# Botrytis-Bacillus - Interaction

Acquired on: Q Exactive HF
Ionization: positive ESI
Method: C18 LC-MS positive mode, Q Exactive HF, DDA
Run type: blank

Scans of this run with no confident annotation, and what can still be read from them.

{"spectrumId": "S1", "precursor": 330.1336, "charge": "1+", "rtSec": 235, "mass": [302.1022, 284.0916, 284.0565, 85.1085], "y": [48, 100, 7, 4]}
Likely formula C18H19NO5 ([M+H]+, ion C18H20NO5+). Confidence 0.90.
Annotated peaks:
- 284.0916 = C16H14NO4+ (loss of C2H6O)
- 302.1022 = C16H16NO5+ (loss of C2H4)

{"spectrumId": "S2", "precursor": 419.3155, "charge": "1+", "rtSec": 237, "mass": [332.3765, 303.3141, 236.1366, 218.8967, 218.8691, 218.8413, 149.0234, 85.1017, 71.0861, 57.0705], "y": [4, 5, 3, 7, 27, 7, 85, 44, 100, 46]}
Likely formula C26H42O4 ([M+H]+, ion C26H43O4+). Class: Benzene and substituted derivatives. Confidence 0.96.
Annotated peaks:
- 57.0705 = C4H9+
- 71.0861 = C5H11+
- 85.1017 = C6H13+
- 149.0234 = C8H5O3+
Candidates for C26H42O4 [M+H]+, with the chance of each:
- Diisononyl phthalate, CC(C)CCCCCCOC(=O)c1ccccc1C(=O)OCCCCCCC(C)C (0.30)
- Bis(3,5,5-trimethylhexyl) phthalate, CC(CCOC(=O)c1ccccc1C(=O)OCCC(C)CC(C)(C)C)CC(C)(C)C (0.05)
- bis(2,4-dimethylheptyl) benzene-1,2-dicarboxylate, CCCC(C)CC(C)COC(=O)c1ccccc1C(=O)OCC(C)CC(C)CCC (0.03)
- something else (0.62)

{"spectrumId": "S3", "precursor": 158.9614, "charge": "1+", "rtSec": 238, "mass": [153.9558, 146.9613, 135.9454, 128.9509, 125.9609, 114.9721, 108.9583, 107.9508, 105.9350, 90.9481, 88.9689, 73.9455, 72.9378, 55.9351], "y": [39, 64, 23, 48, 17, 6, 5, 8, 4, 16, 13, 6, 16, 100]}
Reads as inorganic or metal-containing ion. Confidence 0.80.

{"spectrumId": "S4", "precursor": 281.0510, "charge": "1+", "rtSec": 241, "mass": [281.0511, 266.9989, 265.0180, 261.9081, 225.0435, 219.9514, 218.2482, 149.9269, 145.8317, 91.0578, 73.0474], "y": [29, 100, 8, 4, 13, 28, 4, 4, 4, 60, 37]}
Reads as siloxane background ion. Confidence 0.95.

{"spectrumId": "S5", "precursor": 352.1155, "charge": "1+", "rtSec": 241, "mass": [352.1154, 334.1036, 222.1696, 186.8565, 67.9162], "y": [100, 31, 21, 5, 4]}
Ion formula C18H19NNaO5+; adduct and structure open. Another ion of the same compound would help confirm this.

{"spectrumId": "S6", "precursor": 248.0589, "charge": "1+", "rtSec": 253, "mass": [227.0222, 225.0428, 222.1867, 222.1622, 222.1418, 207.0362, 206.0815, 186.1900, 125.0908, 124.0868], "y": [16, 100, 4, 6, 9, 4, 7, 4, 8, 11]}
Reads as siloxane background ion. Confidence 0.95.

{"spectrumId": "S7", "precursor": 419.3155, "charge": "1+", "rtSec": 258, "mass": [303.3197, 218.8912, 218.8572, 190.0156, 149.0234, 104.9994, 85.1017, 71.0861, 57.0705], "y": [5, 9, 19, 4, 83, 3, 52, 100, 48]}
Likely formula C26H42O4 ([M+H]+, ion C26H43O4+). Confidence 0.97.
Annotated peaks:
- 57.0705 = C4H9+
- 71.0861 = C5H11+
- 85.1017 = C6H13+
- 149.0234 = C8H5O3+
Candidates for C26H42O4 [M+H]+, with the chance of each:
- Diisononyl phthalate, CC(C)CCCCCCOC(=O)c1ccccc1C(=O)OCCCCCCC(C)C (0.30)
- Bis(3,5,5-trimethylhexyl) phthalate, CC(CCOC(=O)c1ccccc1C(=O)OCCC(C)CC(C)(C)C)CC(C)(C)C (0.05)
- bis(2,4-dimethylheptyl) benzene-1,2-dicarboxylate, CCCC(C)CC(C)COC(=O)c1ccccc1C(=O)OCC(C)CC(C)CCC (0.03)
- something else (0.62)

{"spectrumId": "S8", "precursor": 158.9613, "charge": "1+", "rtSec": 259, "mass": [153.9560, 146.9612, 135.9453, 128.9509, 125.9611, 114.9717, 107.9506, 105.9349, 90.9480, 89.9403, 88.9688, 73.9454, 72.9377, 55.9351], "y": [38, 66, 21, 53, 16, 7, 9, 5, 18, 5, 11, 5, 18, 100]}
Reads as inorganic or metal-containing ion. Confidence 0.80.

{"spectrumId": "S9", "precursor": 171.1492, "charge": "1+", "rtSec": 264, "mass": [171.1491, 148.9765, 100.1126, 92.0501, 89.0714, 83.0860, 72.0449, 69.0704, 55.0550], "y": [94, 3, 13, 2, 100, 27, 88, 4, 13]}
Likely formula C9H18N2O ([M+H]+, ion C9H19N2O+). Confidence 0.90.
Annotated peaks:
- 55.0550 = C4H7+ (loss of C5H12N2O)
- 72.0449 = C3H6NO+ (loss of C6H13N)
- 83.0860 = C6H11+ (loss of C3H8N2O)
- 89.0714 = C3H9N2O+ (loss of C6H10)
- 100.1126 = C6H14N+ (loss of C3H5NO)
- 171.1491 = C9H19N2O+ (precursor)
Candidates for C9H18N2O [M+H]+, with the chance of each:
- 3-Cyclohexyl-1,1-dimethylurea, CN(C)C(=O)NC1CCCCC1 (0.28)
- something else (0.72)

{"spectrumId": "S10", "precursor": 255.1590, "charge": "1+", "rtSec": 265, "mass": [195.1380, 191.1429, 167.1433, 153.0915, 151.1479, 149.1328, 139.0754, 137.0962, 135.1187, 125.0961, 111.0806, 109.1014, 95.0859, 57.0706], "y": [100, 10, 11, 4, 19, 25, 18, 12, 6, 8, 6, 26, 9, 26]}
Likely formula C14H22O4 ([M+H]+, ion C14H23O4+). Confidence 0.89.
Annotated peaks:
- 57.0706 = C4H9+ (loss of C10H14O4)
- 95.0859 = C7H11+ (loss of C7H12O4)
- 109.1014 = C8H13+ (loss of C6H10O4)
- 111.0806 = C7H11O+ (loss of C7H12O3)
- 125.0961 = C8H13O+ (loss of C6H10O3)
- 137.0962 = C9H13O+ (loss of C5H10O3)
- 139.0754 = C8H11O2+ (loss of C6H12O2)
- 149.1328 = C11H17+ (loss of C3H6O4)
- 151.1479 = C11H19+ (loss of C3H4O4)
- 153.0915 = C9H13O2+ (loss of C5H10O2)
- 167.1433 = C11H19O+ (loss of C3H4O3)
- 191.1429 = C13H19O+ (loss of CH2O2 + H2O)
- 195.1380 = C12H19O2+ (loss of C2H4O2)

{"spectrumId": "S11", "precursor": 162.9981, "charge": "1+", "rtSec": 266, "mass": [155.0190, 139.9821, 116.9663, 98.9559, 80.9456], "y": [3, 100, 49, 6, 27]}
Reads as inorganic or metal-containing ion. Confidence 0.80.

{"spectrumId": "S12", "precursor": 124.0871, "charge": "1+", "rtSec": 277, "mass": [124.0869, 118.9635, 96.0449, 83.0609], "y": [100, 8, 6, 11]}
Tentative composition C6H10N3+.

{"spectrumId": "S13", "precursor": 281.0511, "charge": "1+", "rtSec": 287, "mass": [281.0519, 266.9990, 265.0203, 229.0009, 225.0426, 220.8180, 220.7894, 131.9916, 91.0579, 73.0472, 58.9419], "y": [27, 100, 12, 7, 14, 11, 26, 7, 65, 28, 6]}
Reads as siloxane background ion. Confidence 0.95.

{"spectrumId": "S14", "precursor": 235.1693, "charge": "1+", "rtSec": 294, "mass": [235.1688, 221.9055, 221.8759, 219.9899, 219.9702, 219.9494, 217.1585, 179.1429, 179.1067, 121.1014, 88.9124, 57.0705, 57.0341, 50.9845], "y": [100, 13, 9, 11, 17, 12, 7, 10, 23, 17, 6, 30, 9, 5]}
Likely formula C15H22O2 ([M+H]+, ion C15H23O2+). Confidence 0.79.
Annotated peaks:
- 57.0341 = C3H5O+ (loss of C12H18O)
- 57.0705 = C4H9+ (loss of C11H14O2)
- 121.1014 = C9H13+ (loss of C6H10O2)
- 179.1067 = C11H15O2+ (loss of C4H8)
- 179.1429 = C12H19O+ (loss of C3H4O)
- 217.1585 = C15H21O+ (loss of H2O)
- 235.1688 = C15H23O2+ (precursor)
Candidates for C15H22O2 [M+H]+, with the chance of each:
- 3,5-Di-tert-butylsalicylaldehyde, CC(C)(C)c1cc(C=O)c(O)c(C(C)(C)C)c1 (0.29)
- 3,5-Ditert-butyl-4-hydroxybenzaldehyde, CC(C)(C)c1cc(C=O)cc(C(C)(C)C)c1O (0.19)
- something else (0.52)

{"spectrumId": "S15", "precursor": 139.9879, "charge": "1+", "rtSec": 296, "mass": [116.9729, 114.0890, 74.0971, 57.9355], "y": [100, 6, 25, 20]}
Reads as inorganic or metal-containing ion. Confidence 0.80.

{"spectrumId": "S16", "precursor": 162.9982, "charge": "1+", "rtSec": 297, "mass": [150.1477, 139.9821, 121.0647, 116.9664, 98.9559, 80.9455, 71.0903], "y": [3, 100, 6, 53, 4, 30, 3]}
Reads as inorganic or metal-containing ion. Confidence 0.80.

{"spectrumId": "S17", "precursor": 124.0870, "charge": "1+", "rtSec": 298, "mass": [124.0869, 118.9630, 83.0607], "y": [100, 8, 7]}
Ion formula C6H10N3+; adduct and structure open. This scan alone may not settle the call.

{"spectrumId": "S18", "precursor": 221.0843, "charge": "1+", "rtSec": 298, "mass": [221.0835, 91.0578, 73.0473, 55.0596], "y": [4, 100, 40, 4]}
Reads as metal adduct ion. This scan alone may not settle the call. Confidence 0.95.

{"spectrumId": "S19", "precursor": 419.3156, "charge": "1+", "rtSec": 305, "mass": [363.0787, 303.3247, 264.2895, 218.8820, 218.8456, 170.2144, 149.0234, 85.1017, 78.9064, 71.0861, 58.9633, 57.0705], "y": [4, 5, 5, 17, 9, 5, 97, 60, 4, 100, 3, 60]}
Likely formula C26H42O4 ([M+H]+, ion C26H43O4+). Confidence 0.96.
Annotated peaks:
- 57.0705 = C4H9+
- 71.0861 = C5H11+
- 85.1017 = C6H13+
- 149.0234 = C8H5O3+
Candidates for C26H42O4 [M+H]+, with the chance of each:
- Diisononyl phthalate, CC(C)CCCCCCOC(=O)c1ccccc1C(=O)OCCCCCCC(C)C (0.30)
- Bis(3,5,5-trimethylhexyl) phthalate, CC(CCOC(=O)c1ccccc1C(=O)OCCC(C)CC(C)(C)C)CC(C)(C)C (0.05)
- bis(2,4-dimethylheptyl) benzene-1,2-dicarboxylate, CCCC(C)CC(C)COC(=O)c1ccccc1C(=O)OCC(C)CC(C)CCC (0.03)
- something else (0.62)

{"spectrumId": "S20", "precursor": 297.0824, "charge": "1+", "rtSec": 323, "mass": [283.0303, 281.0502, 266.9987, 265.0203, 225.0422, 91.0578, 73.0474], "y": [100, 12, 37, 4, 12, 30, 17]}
Probably not a sample metabolite as such: iron adduct ion, FeC10H25O4S+. Confidence 0.68.

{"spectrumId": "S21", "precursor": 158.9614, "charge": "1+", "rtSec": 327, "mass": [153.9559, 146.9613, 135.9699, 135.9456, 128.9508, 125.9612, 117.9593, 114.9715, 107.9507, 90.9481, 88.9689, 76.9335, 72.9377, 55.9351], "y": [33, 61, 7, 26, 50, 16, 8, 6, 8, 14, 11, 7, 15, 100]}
Reads as inorganic or metal-containing ion. Confidence 0.80.

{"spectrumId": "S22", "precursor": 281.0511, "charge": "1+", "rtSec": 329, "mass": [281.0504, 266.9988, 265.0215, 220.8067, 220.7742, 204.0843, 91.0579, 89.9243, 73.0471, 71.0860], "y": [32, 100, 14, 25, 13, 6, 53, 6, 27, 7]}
Reads as siloxane background ion. Confidence 0.95.

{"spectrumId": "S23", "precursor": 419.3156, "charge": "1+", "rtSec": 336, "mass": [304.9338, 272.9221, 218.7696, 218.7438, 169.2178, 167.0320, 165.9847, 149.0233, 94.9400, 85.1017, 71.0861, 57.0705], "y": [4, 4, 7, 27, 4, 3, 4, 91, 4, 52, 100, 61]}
Likely formula C26H42O4 ([M+H]+, ion C26H43O4+). Class: Benzene and substituted derivatives. Confidence 0.96.
Annotated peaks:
- 57.0705 = C4H9+
- 71.0861 = C5H11+
- 85.1017 = C6H13+
- 149.0233 = C8H5O3+
Candidates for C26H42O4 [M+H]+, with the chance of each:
- Diisononyl phthalate, CC(C)CCCCCCOC(=O)c1ccccc1C(=O)OCCCCCCC(C)C (0.30)
- Bis(3,5,5-trimethylhexyl) phthalate, CC(CCOC(=O)c1ccccc1C(=O)OCCC(C)CC(C)(C)C)CC(C)(C)C (0.05)
- bis(2,4-dimethylheptyl) benzene-1,2-dicarboxylate, CCCC(C)CC(C)COC(=O)c1ccccc1C(=O)OCC(C)CC(C)CCC (0.03)
- something else (0.62)

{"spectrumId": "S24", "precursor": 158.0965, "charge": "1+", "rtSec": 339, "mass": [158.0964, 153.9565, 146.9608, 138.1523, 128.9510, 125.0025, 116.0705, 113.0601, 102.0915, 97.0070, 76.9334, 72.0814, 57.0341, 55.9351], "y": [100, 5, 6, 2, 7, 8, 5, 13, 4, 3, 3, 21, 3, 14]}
Tentative composition C11H12N+. May be an in-source fragment.

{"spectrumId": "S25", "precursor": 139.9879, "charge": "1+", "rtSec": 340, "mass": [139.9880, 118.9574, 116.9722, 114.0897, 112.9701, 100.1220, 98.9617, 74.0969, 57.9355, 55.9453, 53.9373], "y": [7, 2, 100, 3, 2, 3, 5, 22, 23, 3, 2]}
Reads as inorganic or metal-containing ion. This scan alone may not settle the call. Confidence 0.78.

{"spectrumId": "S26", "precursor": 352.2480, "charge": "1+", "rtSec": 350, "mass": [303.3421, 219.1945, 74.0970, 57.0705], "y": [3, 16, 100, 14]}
Tentative composition C20H34NO4+. Confidence 0.50.
Annotated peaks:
- 57.0705 = C4H9+
- 74.0970 = C4H12N+

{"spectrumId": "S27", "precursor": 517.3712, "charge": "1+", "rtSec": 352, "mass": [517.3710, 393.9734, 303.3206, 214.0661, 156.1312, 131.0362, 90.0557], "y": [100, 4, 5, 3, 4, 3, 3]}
Ion formula C26H54NaO8+; adduct and structure open. Another ion of the same compound would help confirm this.

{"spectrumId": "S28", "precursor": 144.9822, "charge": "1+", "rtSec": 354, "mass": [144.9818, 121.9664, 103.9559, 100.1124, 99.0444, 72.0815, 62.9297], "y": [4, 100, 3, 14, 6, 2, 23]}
Reads as inorganic or metal-containing ion. Confidence 0.80.

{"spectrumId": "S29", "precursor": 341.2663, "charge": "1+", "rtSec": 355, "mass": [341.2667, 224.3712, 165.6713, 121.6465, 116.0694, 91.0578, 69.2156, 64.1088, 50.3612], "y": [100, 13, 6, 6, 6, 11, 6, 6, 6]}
Ion formula C18H38NaO4+; adduct and structure open. Another ion of the same compound would help confirm this.
